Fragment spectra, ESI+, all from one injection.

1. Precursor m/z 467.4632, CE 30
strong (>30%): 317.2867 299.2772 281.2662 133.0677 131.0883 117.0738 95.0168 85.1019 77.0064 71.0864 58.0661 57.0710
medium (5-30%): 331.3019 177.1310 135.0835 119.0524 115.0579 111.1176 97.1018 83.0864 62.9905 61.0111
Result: By mass alone: 111.1176 C8H15+, 97.1018 C7H13+, 85.1019 C6H13+. Retention 18.2 min.

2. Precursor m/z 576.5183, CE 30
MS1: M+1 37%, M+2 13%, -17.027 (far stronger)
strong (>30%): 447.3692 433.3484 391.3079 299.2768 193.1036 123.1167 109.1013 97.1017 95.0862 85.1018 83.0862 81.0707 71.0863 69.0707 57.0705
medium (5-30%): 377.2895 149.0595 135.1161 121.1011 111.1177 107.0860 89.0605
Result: Tentative formulas, best first: C33H70NO6+ (64% of fragment height). Top candidate: [M+NH4]+ of C33H66O6. Assuming C33H70NO6+: fragments: 447.3692 C25H51O6+, 391.3079 C21H43O6+, 149.0595 C9H9O2+, 123.1167 C9H15+, 121.1011 C9H13+, 111.1177 C8H15+, 109.1013 C8H13+, 107.0860 C8H11+, 97.1017 C7H13+, 95.0862 C7H11+, 85.1018 C6H13+, 83.0862 C6H11+, 81.0707 C6H9+, 71.0863 C5H11+, 69.0707 C5H9+, 57.0705 C4H9+. Retention 18.2 min.

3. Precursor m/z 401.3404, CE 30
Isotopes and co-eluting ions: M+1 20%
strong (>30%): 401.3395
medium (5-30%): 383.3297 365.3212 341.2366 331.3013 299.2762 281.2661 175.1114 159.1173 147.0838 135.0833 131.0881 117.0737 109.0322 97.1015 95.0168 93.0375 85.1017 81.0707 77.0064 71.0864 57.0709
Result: Mass differences fit 2 H2O to 365.3212. By mass alone: 159.1173 C12H15+, 97.1015 C7H13+, 85.1017 C6H13+, 81.0707 C6H9+. Retention 18.3 min.

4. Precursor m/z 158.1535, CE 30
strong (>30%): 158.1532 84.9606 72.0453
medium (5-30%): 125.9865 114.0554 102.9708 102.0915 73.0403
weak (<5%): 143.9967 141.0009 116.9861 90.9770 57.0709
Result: C9H20NO+; most likely C9H19NO as [M+H]+. No structure assigned. Retention 18.2 min.

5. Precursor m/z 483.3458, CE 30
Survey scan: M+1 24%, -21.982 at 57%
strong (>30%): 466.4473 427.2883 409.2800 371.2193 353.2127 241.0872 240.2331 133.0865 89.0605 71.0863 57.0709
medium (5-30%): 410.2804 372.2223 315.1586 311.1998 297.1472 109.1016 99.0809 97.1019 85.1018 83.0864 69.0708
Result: By mass alone: 133.0865 C6H13O3+, 109.1016 C8H13+, 99.0809 C6H11O+, 97.1019 C7H13+, 89.0605 C4H9O2+, 85.1018 C6H13+, 83.0864 C6H11+, 71.0863 C5H11+. Often a marker: 133.0865 (polyethylene glycol unit), 89.0605 (polyethylene glycol unit); isomers are possible. Retention 18.2 min.

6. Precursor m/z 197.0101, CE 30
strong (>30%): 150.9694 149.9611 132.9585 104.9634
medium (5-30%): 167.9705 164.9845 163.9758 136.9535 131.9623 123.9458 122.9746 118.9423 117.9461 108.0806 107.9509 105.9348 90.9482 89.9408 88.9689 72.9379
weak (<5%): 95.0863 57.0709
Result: Likely inorganic or metal-containing ion. Estimated probability 0.80. Retention 18.6 min.

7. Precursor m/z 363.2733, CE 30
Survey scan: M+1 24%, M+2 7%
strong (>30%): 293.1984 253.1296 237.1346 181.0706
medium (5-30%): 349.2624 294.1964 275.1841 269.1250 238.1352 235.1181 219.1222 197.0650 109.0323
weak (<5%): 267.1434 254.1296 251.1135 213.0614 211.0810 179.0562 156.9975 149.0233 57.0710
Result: Best ion formula, uncertain: C18H36N4NaO2+. Another ion of the same compound would help confirm this. Much of the strong signal is not assigned to this ion. Retention 18.3 min.

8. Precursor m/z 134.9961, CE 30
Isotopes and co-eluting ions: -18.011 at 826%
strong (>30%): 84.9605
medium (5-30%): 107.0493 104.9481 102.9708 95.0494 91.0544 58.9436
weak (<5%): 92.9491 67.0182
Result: Likely inorganic or metal-containing ion. This scan alone may not settle the call. Estimated probability 0.78. Retention 18.7 min.

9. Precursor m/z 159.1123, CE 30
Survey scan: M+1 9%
strong (>30%): 159.1131 [C7H15N2O2+ (precursor)] 114.0554 [C5H8NO2+ (loss of C2H7N)] 72.0453 [C3H6NO+ (loss of C4H9NO)]
medium (5-30%): 145.9903 127.9788 102.0915 [C5H12NO+ (loss of C2H3NO)] 84.9605 72.9379
weak (<5%): 131.9735 126.9266 113.0603 104.9634 90.9482 85.9638 81.0707 70.0295
Result: [M+H]+ of C7H14N2O2; best candidate, uncertain: N,N-dimethylmorpholine-4-carboxamide, CN(C)C(=O)N1CCOCC1. Estimated probability 0.55. Retention 18.3 min.
Candidates for C7H14N2O2 [M+H]+, with the chance of each: N,N-dimethylmorpholine-4-carboxamide, CN(C)C(=O)N1CCOCC1: 0.55; other: 0.45

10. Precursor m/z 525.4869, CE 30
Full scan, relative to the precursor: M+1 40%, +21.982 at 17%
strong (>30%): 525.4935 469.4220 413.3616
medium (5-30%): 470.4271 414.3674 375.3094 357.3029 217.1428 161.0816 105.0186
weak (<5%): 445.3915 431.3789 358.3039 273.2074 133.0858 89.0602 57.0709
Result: By mass alone: 161.0816 C7H13O4+, 105.0186 C3H5O4+. Retention 18.2 min.

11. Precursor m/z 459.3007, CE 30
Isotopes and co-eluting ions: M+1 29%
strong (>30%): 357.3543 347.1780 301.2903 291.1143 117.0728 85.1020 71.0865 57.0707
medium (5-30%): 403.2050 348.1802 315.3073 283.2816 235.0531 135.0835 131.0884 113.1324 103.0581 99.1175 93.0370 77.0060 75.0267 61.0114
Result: By mass alone: 113.1324 C8H17+, 99.1175 C7H15+, 85.1020 C6H13+. Retention 18.3 min.

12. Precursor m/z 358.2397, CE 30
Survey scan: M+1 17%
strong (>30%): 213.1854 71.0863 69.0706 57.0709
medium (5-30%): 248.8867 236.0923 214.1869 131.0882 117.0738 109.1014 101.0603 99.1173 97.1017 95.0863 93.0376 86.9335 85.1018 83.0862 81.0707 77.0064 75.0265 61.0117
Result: By mass alone: 109.1014 C8H13+, 101.0603 C5H9O2+, 99.1173 C7H15+, 97.1017 C7H13+, 95.0863 C7H11+, 85.1018 C6H13+, 83.0862 C6H11+, 69.0706 C5H9+. Retention 18.6 min.

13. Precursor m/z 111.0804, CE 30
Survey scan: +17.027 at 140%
strong (>30%): 111.0811 [C7H11O+ (precursor)] 69.0707 [C5H9+ (loss of C2H2O)]
medium (5-30%): 83.0862 [C6H11+ (loss of CO)] 72.8919 55.0552 [C4H7+ (loss of C3H4O)]
Result: C7H11O+; most likely C7H10O as [M+H]+. No structure assigned. Estimated probability 0.82. Retention 18.5 min.

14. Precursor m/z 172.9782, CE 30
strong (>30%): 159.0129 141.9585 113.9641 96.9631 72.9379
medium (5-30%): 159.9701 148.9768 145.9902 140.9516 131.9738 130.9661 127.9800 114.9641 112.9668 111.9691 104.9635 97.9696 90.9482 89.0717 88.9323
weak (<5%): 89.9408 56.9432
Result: Likely inorganic or metal-containing ion. Estimated probability 0.80. Retention 18.7 min.

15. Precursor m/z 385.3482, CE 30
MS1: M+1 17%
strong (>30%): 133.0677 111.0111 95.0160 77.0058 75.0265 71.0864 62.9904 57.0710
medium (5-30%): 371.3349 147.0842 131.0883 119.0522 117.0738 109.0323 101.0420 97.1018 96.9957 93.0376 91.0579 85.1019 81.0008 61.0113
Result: By mass alone: 97.1018 C7H13+, 85.1019 C6H13+. Retention 18.3 min.

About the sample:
Species: Homo sapiens
MS platform: Agilent 6545 QTOF
Material: breast cancer cells
Extract: 80% methanol
Genotype: KDM2B knockdown (shKDM2B)
Strain: MDA-MB-231
Run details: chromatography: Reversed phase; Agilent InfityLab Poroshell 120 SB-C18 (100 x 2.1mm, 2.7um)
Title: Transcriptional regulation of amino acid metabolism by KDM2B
